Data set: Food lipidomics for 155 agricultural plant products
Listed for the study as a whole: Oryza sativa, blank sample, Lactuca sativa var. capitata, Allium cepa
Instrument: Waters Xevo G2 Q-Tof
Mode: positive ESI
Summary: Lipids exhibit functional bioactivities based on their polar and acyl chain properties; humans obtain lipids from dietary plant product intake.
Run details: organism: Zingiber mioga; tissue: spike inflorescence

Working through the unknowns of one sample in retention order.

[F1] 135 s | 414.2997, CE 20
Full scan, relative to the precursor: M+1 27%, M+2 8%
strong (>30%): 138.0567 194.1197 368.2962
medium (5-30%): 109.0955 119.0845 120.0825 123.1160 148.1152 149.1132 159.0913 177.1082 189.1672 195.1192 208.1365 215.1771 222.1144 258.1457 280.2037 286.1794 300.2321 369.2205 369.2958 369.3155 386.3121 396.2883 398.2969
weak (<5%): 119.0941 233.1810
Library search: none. Formula: undetermined. Neutral losses: CH2O2 to 368.2962. By mass alone: 159.0913 C10H11N2+, 123.1160 C9H15+. Often a marker: 159.0913 (tryptophan immonium); isomers are possible.

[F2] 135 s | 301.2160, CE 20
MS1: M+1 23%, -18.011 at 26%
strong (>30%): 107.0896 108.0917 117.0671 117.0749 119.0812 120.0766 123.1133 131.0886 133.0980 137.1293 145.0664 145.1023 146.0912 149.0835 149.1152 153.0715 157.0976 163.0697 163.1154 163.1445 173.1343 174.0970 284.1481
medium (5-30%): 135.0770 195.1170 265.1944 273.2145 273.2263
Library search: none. Formula: undetermined.

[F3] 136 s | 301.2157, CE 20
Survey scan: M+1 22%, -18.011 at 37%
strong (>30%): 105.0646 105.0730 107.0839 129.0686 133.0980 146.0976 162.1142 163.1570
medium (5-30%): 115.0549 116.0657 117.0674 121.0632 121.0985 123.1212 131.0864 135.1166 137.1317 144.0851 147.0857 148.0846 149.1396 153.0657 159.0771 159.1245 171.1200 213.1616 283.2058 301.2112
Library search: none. Formula: undetermined. Neutral losses: H2O to 283.2058. By mass alone: 137.1317 C10H17+, 135.1166 C10H15+, 131.0864 C10H11+, 115.0549 C9H7+.

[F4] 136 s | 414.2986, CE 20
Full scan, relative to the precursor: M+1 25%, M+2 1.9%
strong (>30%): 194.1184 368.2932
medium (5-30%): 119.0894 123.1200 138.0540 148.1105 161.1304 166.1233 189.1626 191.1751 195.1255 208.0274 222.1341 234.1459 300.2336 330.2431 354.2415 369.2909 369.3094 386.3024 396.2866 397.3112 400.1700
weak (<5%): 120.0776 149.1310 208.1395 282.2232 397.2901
Best ion formula, uncertain: C26H40NO3+. A better scan would help confirm this.
Peaks: 368.2932 C25H38NO+ loss of CH2O2; 354.2415 C23H32NO2+ loss of C3H8O; 330.2431 C21H32NO2+ loss of C5H8O; 300.2336 C20H30NO+; 282.2232 C20H28N+; 195.1255 C11H17NO2+•; 194.1184 C11H16NO2+; 166.1233 C10H16NO+

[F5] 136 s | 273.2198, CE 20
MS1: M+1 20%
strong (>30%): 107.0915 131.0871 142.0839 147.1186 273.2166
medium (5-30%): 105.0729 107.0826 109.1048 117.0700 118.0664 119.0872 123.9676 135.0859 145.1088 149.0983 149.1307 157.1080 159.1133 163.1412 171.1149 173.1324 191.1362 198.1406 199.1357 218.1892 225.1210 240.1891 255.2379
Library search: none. Formula: undetermined. By mass alone: 173.1324 C13H17+, 117.0700 C9H9+.

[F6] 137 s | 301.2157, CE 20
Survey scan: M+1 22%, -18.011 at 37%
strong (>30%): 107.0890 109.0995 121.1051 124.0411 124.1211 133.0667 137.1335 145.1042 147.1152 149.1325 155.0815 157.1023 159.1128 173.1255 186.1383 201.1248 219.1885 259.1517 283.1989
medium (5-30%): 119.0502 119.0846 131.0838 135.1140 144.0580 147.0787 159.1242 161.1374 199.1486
Best ion formula, uncertain: C20H29O2+. Some main peaks are unassigned, so the spectrum may be mixed.

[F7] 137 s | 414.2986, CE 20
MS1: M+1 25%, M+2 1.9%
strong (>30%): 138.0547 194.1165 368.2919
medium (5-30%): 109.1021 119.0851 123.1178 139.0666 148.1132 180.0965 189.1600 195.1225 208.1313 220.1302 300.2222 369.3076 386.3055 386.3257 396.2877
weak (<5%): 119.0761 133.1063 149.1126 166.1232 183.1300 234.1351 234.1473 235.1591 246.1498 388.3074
Best ion formula, uncertain: C26H40NO3+. A better scan would help confirm this.
Peaks: 396.2877 C26H38NO2+ loss of H2O; 386.3055 C25H40NO2+ loss of CO; 194.1165 C11H16NO2+; 138.0547 C7H8NO2+; 123.1178 C9H15+; 119.0851 C9H11+; 109.1021 C8H13+

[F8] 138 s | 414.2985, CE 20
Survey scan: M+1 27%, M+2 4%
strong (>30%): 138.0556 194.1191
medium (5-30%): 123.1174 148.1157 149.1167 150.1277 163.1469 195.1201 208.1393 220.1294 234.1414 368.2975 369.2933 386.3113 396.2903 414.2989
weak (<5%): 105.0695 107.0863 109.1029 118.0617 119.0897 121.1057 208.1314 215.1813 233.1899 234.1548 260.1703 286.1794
Best ion formula, uncertain: C26H40NO3+. A better scan would help confirm this.

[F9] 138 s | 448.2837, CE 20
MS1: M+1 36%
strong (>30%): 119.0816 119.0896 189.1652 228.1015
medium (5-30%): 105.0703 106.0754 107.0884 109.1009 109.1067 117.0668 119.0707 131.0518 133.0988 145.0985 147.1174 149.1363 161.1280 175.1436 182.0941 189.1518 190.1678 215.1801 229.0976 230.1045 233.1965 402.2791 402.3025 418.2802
Best ion formula, uncertain: C29H38NO3+.

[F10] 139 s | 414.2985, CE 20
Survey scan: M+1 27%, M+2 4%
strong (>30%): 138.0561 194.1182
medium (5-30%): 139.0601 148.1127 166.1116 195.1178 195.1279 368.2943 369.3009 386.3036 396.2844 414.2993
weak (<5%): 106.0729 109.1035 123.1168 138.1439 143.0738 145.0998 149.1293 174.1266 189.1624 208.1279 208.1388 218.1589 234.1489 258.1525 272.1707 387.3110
Best ion formula, uncertain: C26H40NO3+. A better scan would help confirm this.
Peaks: 414.2993 C26H40NO3+ (precursor); 386.3036 C25H40NO2+ loss of CO; 368.2943 C25H38NO+ loss of CH2O2; 234.1489 C14H20NO2+; 195.1178 C15H15+; 194.1182 C11H16NO2+; 148.1127 C10H14N+; 123.1168 C9H15+

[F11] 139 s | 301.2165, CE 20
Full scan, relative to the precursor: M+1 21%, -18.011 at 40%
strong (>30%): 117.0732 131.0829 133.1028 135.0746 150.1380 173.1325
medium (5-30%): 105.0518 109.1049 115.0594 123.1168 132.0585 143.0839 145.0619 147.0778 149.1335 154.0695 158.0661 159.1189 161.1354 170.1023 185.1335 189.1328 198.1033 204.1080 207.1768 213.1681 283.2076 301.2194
Best ion formula, uncertain: C20H29O2+. A better scan would help confirm this. Some main peaks are unassigned, so the spectrum may be mixed.

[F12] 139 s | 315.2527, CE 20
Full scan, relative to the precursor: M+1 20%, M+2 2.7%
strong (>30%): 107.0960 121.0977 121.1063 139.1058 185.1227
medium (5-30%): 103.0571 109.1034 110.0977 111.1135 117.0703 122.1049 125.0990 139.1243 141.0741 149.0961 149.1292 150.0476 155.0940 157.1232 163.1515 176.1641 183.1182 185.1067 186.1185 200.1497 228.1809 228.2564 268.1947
The ion is C18H35O4+. A better scan would help confirm this. Some main peaks are unassigned, so the spectrum may be mixed.

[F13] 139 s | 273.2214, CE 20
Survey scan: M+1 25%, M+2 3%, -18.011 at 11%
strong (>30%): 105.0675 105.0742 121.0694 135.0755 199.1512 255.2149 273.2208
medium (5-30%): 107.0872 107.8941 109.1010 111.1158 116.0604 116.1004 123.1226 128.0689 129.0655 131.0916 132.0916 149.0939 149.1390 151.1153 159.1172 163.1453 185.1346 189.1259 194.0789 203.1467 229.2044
The ion is C19H29O+. A better scan would help confirm this. Some main peaks are unassigned, so the spectrum may be mixed.

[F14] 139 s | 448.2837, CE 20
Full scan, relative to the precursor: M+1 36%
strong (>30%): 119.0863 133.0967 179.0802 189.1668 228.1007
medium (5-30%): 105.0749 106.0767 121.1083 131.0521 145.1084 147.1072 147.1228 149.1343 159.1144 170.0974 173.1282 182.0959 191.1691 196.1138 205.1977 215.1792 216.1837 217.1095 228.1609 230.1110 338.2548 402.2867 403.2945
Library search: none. Formula: undetermined. By mass alone: 170.0974 C12H12N+, 133.0967 C5H13N2O2+, 119.0863 C9H11+.

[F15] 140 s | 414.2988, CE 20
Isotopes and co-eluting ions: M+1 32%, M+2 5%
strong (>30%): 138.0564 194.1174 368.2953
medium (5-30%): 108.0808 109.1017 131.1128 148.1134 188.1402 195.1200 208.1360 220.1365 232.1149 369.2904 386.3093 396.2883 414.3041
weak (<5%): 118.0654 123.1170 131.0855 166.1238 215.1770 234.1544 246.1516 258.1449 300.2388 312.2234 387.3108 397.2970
Best ion formula, uncertain: C26H40NO3+. A better scan would help confirm this.
Peaks: 414.3041 C26H40NO3+ (precursor); 396.2883 C26H38NO2+ loss of H2O; 368.2953 C25H38NO+ loss of CH2O2; 194.1174 C11H16NO2+; 109.1017 C8H13+; 108.0808 C7H10N+

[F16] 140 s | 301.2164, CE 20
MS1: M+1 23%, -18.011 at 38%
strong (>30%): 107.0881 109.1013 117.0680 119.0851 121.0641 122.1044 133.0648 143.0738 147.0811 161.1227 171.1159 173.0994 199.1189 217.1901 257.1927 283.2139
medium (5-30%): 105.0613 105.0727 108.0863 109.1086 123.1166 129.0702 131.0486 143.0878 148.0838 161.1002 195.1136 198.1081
Best ion formula, uncertain: C20H29O2+. A better scan would help confirm this. Some main peaks are unassigned, so the spectrum may be mixed.

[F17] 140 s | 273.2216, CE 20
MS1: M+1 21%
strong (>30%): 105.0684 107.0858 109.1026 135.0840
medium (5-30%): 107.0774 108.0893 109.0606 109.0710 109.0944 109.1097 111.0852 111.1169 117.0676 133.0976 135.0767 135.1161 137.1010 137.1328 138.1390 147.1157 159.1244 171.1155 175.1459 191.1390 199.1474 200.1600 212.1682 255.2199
The ion is C19H29O+. A better scan would help confirm this.

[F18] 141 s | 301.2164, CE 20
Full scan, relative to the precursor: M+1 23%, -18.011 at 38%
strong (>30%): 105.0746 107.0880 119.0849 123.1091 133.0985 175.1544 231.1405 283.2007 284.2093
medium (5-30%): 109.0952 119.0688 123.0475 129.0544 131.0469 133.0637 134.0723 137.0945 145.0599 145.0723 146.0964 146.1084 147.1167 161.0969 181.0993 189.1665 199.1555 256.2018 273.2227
Best ion formula, uncertain: C20H29O2+. A better scan would help confirm this. Some main peaks are unassigned, so the spectrum may be mixed.

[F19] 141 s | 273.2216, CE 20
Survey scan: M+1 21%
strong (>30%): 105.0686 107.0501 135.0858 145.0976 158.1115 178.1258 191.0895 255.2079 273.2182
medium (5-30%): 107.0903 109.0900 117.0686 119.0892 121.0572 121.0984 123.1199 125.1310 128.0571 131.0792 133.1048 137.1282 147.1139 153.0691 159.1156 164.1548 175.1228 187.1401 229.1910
Best ion formula, uncertain: C19H29O+. Some main peaks are unassigned, so the spectrum may be mixed.
